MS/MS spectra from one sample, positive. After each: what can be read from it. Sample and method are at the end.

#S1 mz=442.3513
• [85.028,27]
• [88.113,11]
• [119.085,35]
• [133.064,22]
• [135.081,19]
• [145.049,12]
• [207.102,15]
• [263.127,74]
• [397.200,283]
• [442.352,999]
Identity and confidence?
Best ion formula, uncertain: C25H48NO5+. The call may need more than this one scan. Elutes at 1.2 min.

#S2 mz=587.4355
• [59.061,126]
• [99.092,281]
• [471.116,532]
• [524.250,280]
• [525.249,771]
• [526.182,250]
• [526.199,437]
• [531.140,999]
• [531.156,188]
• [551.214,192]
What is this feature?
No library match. Formula: undetermined. Low-mass fragments fit 99.092 C5H11N2+, 59.061 C2H7N2+. Elutes at 2.2 min.

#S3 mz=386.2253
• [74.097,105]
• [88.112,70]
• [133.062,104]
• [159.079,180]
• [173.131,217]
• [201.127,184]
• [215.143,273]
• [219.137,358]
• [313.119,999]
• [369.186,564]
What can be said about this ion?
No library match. Formula: undetermined. Low-mass fragments fit 173.131 C13H17+, 88.112 C5H14N+. Elutes at 1.1 min.

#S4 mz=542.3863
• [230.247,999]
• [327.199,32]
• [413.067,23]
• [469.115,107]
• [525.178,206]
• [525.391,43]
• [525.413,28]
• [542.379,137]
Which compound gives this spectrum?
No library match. Candidate ion formulas, none certain: C30H56NO5S+ (44% of fragment height). Elutes at 1.0 min.

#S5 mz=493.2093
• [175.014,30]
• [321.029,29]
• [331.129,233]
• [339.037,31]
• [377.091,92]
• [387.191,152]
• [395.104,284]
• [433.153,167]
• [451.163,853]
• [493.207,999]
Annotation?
Best ion formula, uncertain: C22H39O8P2+. Another ion of the same compound would help confirm this. Estimated probability 0.52. Elutes at 0.8 min.
Annotated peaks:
493.207 C22H39O8P2+ precursor
451.163 C19H33O8P2+ (loss of C3H6)
433.153 C19H31O7P2+ (loss of C3H8O)
377.091 C15H23O7P2+

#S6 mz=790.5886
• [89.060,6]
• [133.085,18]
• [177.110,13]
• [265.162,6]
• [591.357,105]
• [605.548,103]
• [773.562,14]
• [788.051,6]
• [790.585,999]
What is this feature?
Tentatively CCCCCCCCCCCCCOCCOCCOCCOCCOCCOCCOCCOCCOCCOCCOCCOCCOCCO or a related isomer (C39H80O14, [M+NH4]+). Estimated probability 0.55. Elutes at 1.7 min.
Structure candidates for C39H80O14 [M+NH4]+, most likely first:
CCCCCCCCCCCCCOCCOCCOCCOCCOCCOCCOCCOCCOCCOCCOCCOCCOCCO 55%
other 45%
Annotated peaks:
790.585 C39H84NO14+ precursor
773.562 C39H81O14+ (loss of NH3)
591.357 C26H55O14+
133.085 C6H13O3+
89.060 C4H9O2+

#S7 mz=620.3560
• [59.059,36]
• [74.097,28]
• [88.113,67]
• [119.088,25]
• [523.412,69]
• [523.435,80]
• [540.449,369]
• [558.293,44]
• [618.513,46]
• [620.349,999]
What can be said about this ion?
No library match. Formula: undetermined. Low-mass fragments fit 88.113 C5H14N+, 59.059 C2H7N2+. Elutes at 1.4 min.

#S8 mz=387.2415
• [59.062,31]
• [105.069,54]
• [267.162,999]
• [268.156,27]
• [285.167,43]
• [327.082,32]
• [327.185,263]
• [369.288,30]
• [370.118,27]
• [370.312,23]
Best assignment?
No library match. Candidate ion formulas, none certain: C26H31N2O+ (54% of fragment height); C18H35N4O3S+ (57% of fragment height). Top candidate: [M+H]+ of C26H30N2O. Under C26H31N2O+: fragments: 327.185 C23H23N2+, 105.069 C8H9+. Elutes at 1.5 min.

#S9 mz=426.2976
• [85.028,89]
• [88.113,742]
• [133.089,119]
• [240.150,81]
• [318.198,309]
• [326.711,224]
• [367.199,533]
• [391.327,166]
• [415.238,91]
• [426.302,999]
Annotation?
Composition C27H40NO3+; not identified further. A better scan would help confirm this. Elutes at 1.6 min.

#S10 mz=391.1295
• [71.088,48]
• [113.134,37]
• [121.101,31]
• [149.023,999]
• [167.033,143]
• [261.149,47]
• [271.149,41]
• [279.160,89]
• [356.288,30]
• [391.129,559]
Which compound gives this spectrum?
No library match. Candidate ion formulas, none certain: C20H24O6P+ (60% of fragment height). Elutes at 1.5 min.

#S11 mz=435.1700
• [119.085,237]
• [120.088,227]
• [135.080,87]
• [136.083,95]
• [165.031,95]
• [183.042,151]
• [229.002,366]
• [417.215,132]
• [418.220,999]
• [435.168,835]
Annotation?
Best ion formula, uncertain: C19H33O7P2+. Elutes at 0.6 min.

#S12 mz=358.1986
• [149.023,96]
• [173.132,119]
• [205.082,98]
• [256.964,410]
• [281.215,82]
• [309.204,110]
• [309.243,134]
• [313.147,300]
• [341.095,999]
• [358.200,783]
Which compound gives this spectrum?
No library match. Formula: undetermined. Low-mass fragments fit 173.132 C13H17+. Elutes at 1.1 min.

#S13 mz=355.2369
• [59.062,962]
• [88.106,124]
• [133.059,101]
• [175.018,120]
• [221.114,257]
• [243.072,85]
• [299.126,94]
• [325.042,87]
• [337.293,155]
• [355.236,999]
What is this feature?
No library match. Formula: undetermined. Elutes at 1.4 min.

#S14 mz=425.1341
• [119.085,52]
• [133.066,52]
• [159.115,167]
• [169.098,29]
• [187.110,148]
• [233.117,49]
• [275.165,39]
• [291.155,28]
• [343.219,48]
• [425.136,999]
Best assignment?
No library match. Formula: undetermined. Low-mass fragments fit 119.085 C9H11+. Elutes at 1.1 min.

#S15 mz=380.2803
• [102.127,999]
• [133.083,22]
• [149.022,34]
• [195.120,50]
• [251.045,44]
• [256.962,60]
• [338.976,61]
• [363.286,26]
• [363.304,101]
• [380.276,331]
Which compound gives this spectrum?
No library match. Candidate ion formulas, none certain: C22H38NO4+ (48% of fragment height). Low-mass fragments fit 102.127 C6H16N+. Elutes at 1.4 min.

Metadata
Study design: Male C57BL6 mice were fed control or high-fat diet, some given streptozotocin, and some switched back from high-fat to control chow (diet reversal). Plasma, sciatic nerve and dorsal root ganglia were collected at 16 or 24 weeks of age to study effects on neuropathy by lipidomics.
Run type: pooled QC
Study: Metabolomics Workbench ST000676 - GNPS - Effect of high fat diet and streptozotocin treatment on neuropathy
